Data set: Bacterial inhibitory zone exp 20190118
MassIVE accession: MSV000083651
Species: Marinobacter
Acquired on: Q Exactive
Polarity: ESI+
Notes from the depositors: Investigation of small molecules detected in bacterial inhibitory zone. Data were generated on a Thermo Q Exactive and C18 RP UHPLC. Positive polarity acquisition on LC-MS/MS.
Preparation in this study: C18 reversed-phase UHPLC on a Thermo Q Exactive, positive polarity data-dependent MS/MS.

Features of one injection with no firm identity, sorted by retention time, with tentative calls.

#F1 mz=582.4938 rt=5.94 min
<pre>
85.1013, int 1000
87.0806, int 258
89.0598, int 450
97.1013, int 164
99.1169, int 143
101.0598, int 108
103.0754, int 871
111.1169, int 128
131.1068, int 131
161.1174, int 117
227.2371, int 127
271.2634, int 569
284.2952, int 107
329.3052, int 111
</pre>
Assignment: [M+NH4]+ of C31H64O8; a weak lead is CCCCCCCCCCCCOCC(C)OCC(C)OCC(C)OCC(C)OCC(C)OCCOCCO or something close to it. Confidence 0.51.
Fragment ions: 85.1013 = C6H13+ | 87.0806 = C5H11O+ | 97.1013 = C7H13+ | 99.1169 = C7H15+ | 101.0598 = C5H9O2+ | 103.0754 = C5H11O2+ | 111.1169 = C8H15+ | 131.1068 = C7H15O2+ | 161.1174 = C8H17O3+ | 227.2371 = C15H31O+ | 271.2634 = C17H35O2+ | 284.2952 = C18H38NO+
Candidates for C31H64O8 [M+NH4]+, with the chance of each: CCCCCCCCCCCCOCC(C)OCC(C)OCC(C)OCC(C)OCC(C)OCCOCCO 0.35 | none of these 0.65

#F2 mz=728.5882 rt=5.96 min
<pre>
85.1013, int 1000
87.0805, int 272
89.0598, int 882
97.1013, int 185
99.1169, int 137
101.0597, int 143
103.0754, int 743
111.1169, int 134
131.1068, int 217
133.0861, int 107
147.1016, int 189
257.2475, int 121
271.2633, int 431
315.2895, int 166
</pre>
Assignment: [M+NH4]+ of C38H78O11; a weak lead is CCCCCCCCCCCCOCC(C)OCC(C)OCC(C)OCC(C)OCC(C)OCC(C)OCCOCCOCCOCCO or something close to it. Likely class: Organooxygen compounds. Confidence 0.51.
Fragment ions: 85.1013 = C6H13+ | 87.0805 = C5H11O+ | 97.1013 = C7H13+ | 99.1169 = C7H15+ | 101.0597 = C5H9O2+ | 103.0754 = C5H11O2+ | 111.1169 = C8H15+ | 131.1068 = C7H15O2+ | 147.1016 = C7H15O3+ | 257.2475 = C16H33O2+ | 271.2633 = C17H35O2+ | 315.2895 = C19H39O3+

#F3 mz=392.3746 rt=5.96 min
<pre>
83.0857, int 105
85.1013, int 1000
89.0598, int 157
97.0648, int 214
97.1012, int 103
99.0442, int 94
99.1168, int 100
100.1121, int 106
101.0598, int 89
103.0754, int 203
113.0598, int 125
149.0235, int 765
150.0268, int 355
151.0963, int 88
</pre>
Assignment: Fragments with one fitting formula: 100.1121 C6H14N+, 99.1168 C7H15+, 97.1012 C7H13+, 89.0598 C4H9O2+, 85.1013 C6H13+, 83.0857 C6H11+.
